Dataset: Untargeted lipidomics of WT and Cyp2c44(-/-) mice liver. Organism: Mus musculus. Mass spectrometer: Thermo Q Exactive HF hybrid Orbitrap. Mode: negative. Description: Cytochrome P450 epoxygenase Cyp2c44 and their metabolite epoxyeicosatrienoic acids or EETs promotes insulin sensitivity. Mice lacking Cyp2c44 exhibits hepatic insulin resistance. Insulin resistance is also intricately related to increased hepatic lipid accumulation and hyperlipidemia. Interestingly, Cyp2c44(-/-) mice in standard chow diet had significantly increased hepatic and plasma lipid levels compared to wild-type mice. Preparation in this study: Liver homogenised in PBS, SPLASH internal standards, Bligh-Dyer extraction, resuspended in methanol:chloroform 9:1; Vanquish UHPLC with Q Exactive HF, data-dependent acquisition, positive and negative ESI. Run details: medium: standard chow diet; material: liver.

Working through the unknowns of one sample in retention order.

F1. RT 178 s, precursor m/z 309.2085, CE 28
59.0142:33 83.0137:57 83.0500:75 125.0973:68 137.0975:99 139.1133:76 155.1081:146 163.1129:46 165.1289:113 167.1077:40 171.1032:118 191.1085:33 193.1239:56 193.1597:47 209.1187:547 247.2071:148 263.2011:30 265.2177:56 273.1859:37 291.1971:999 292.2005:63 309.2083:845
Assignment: Likely formula C18H30O4 ([M-H]-, ion C18H29O4-). Class: Fatty Acyls. (p = 0.97).
Peak formulas, by exact mass: 83.0137 = C4H3O2- | 83.0500 = C5H7O- | 125.0973 = C8H13O- | 137.0975 = C9H13O- | 139.1133 = C9H15O- | 155.1081 = C9H15O2- | 163.1129 = C11H15O- | 165.1289 = C11H17O- | 171.1032 = C9H15O3- | 193.1239 = C12H17O2- | 193.1597 = C13H21O- | 209.1187 = C12H17O3- | 247.2071 = C17H27O- | 265.2177 = C17H29O2- | 291.1971 = C18H27O3- | 309.2083 = precursor

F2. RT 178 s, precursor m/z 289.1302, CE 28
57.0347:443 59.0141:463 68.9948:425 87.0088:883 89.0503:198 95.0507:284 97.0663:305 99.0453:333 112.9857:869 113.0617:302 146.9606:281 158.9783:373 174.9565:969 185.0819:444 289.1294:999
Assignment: Probably not a sample metabolite as such: magnesium adduct ion, MgC12H24NO3Cl-. (p = 0.54)

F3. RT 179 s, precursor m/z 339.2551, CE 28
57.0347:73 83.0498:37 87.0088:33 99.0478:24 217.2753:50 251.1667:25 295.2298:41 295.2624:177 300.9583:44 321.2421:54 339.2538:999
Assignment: Best ion formula, uncertain: C20H35O4-. The spectrum may be mixed.

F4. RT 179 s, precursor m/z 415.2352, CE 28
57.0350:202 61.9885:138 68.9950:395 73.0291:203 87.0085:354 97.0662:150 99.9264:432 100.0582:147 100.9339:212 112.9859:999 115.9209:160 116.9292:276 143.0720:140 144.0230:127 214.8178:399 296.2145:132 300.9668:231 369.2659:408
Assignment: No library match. Formula: undetermined. By mass alone: 143.0720 C7H11O3-, 97.0662 C6H9O-, 87.0085 C3H3O3-, 73.0291 C3H5O2-, 57.0350 C3H5O-. The spectrum may be mixed.

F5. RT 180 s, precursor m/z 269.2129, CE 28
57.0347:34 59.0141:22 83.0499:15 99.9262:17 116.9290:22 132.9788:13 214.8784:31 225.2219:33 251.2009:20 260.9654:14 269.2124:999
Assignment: Best ion formula, uncertain: C16H29O3-.

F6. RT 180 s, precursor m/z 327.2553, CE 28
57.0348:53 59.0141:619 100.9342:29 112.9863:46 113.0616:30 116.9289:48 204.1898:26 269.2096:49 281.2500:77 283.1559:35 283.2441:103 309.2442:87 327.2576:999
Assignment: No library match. Tentative formulas, best first: C19H35O4-, score 0.93. Assuming C19H35O4-: fragment formulas: 309.2442 C19H33O3-, 281.2500 C18H33O2-, 113.0616 C6H9O2-, 59.0141 C2H3O2-, 57.0348 C3H5O-. The spectrum may be mixed.

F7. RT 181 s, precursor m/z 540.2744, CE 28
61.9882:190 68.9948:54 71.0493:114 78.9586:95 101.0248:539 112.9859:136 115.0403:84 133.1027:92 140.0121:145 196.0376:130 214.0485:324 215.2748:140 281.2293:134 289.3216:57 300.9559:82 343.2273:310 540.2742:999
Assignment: Best ion formula, uncertain: C27H43NO8P-. This spectrum alone may not be enough to confirm it. (p = 0.79).
Peak formulas, by exact mass: 78.9586 = O3P- | 101.0248 = C4H5O3- | 115.0403 = C5H7O3- | 133.1027 = C10H13- | 140.0121 = C2H7NO4P- | 196.0376 = C5H11NO5P- | 214.0485 = C5H13NO6P- | 540.2742 = precursor

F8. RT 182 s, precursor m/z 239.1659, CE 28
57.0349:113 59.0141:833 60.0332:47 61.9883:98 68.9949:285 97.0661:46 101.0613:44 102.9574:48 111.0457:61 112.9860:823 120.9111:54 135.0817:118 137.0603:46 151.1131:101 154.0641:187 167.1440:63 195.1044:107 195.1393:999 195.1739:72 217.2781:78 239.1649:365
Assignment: Best ion formula, uncertain: C14H23O3-. (p = 0.59) The spectrum may be mixed.
Peak formulas, by exact mass: 57.0349 = C3H5O- | 59.0141 = C2H3O2- | 97.0661 = C6H9O- | 101.0613 = C5H9O2- | 111.0457 = C6H7O2- | 135.0817 = C9H11O- | 137.0603 = C8H9O2- | 151.1131 = C10H15O- | 154.0641 = C8H10O3-• | 167.1440 = C11H19O- | 195.1393 = C12H19O2- | 239.1649 = precursor

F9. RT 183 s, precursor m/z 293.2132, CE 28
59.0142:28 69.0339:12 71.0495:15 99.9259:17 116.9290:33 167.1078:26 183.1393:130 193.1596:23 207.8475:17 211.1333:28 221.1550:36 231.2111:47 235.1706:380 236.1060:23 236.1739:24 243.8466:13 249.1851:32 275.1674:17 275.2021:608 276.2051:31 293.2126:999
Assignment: A weak lead: FA 18:3;O, C18H30O3, [M-H]-. (p = 0.60).
Peak formulas, by exact mass: 59.0142 = C2H3O2- | 167.1078 = C10H15O2- | 183.1393 = C11H19O2- | 211.1333 = C12H19O3- | 221.1550 = C14H21O2- | 235.1706 = C15H23O2- | 275.2021 = C18H27O2- | 293.2126 = precursor

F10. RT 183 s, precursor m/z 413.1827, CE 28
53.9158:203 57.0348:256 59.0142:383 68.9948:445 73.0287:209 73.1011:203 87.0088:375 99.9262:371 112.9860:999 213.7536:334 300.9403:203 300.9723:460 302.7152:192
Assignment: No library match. Formula: undetermined. By mass alone: 87.0088 C3H3O3-, 59.0142 C2H3O2-, 57.0348 C3H5O-. The spectrum may be mixed.

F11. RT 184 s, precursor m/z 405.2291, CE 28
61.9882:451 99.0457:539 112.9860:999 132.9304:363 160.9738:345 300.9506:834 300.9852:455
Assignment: Best ion formula, uncertain: C23H33O6-. This ion alone may not settle the call. Some main peaks are unassigned, so the spectrum may be mixed.

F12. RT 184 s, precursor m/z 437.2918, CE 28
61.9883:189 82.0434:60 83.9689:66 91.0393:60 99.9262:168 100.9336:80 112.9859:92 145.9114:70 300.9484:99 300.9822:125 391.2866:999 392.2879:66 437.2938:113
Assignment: Best ion formula, uncertain: C25H41O6-. (p = 0.88).
Peak formulas, by exact mass: 91.0393 = C3H7O3- | 391.2866 = C24H39O4- | 437.2938 = precursor

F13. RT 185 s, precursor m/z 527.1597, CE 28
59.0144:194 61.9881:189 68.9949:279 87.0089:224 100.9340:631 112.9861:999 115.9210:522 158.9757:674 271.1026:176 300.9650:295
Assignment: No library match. Formula: undetermined. By mass alone: 87.0089 C3H3O3-, 59.0144 C2H3O2-. The spectrum may be mixed.

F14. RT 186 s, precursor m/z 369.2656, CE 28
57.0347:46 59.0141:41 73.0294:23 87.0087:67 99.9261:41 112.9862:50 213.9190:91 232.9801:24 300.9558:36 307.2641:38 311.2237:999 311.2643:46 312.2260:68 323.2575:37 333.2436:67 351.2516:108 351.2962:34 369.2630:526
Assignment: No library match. Tentative formulas, best first: C21H37O5-, score 0.93. Assuming C21H37O5-: peaks explained: 333.2436 C21H33O3-, 311.2237 C18H31O4-, 87.0087 C3H3O3-, 59.0141 C2H3O2-, 57.0347 C3H5O-.

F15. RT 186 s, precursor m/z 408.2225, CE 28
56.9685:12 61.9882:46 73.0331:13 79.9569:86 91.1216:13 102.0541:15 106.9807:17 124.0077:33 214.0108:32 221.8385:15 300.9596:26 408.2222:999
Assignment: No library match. Tentative formulas, best first: C22H34NO4S-, score 0.08.

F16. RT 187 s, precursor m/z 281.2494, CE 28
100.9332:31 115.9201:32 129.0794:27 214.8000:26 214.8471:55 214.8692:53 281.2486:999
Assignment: Best ion formula, uncertain: C18H33O2-.

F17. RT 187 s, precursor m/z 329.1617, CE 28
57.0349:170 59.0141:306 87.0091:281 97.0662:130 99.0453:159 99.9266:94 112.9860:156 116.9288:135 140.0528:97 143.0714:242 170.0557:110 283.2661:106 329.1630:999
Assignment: Best ion formula, uncertain: C16H25O7-. This spectrum alone may not be enough to confirm it. (p = 0.64) The spectrum may be mixed.
Peak formulas, by exact mass: 57.0349 = C3H5O- | 59.0141 = C2H3O2- | 87.0091 = C3H3O3- | 97.0662 = C6H9O- | 99.0453 = C5H7O2- | 143.0714 = C7H11O3- | 329.1630 = precursor

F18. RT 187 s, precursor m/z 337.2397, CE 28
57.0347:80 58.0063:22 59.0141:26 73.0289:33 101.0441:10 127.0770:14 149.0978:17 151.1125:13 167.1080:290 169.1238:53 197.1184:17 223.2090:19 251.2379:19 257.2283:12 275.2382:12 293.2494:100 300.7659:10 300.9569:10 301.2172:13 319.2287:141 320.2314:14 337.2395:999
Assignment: Likely formula C20H34O4 ([M-H]-, ion C20H33O4-). This scan alone may not settle the call. (p = 0.92).
Peak formulas, by exact mass: 57.0347 = C3H5O- | 59.0141 = C2H3O2- | 73.0289 = C3H5O2- | 127.0770 = C7H11O2- | 149.0978 = C10H13O- | 151.1125 = C10H15O- | 167.1080 = C10H15O2- | 169.1238 = C10H17O2- | 197.1184 = C11H17O3- | 251.2379 = C17H31O- | 275.2382 = C19H31O- | 293.2494 = C19H33O2- | 301.2172 = C20H29O2- | 319.2287 = C20H31O3- | 337.2395 = precursor

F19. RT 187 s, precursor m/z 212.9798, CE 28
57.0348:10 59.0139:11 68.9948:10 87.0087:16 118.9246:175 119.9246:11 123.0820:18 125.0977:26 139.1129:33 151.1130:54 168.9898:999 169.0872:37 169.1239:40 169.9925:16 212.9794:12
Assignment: Likely PFBA, O=C(O)C(F)(F)C(F)(F)C(F)(F)F or a close isomer (C4HF7O2, [M-H]-). (p = 0.84).
Peak formulas, by exact mass: 168.9898 = C3F7- | 212.9794 = precursor
Candidates for C4HF7O2 [M-H]-, with the chance of each: PFBA, O=C(O)C(F)(F)C(F)(F)C(F)(F)F 0.48 | not listed 0.52

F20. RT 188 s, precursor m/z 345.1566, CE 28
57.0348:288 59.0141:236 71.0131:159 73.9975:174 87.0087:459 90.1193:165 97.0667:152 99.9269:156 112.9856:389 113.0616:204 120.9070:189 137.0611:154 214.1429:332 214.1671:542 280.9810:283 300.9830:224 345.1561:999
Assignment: Best ion formula, uncertain: C16H25O8-. This spectrum alone may not be enough to confirm it. The spectrum may be mixed.

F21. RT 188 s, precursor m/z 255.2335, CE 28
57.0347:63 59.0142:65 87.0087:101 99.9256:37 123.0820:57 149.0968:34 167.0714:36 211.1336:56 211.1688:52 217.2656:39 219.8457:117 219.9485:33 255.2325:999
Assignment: Likely formula C16H32O2 ([M-H]-, ion C16H31O2-). The spectrum may be mixed.

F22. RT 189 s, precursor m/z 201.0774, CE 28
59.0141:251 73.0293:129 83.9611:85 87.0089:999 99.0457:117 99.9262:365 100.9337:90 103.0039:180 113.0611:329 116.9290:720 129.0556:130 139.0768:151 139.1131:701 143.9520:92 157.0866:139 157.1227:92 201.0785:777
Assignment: Best ion formula, uncertain: C9H13O5-. This spectrum alone may not be enough to confirm it. (p = 0.70) The spectrum may be mixed.
Peak formulas, by exact mass: 59.0141 = C2H3O2- | 73.0293 = C3H5O2- | 87.0089 = C3H3O3- | 99.0457 = C5H7O2- | 103.0039 = C3H3O4- | 113.0611 = C6H9O2- | 129.0556 = C6H9O3- | 139.0768 = C8H11O2- | 157.0866 = C8H13O3- | 201.0785 = precursor
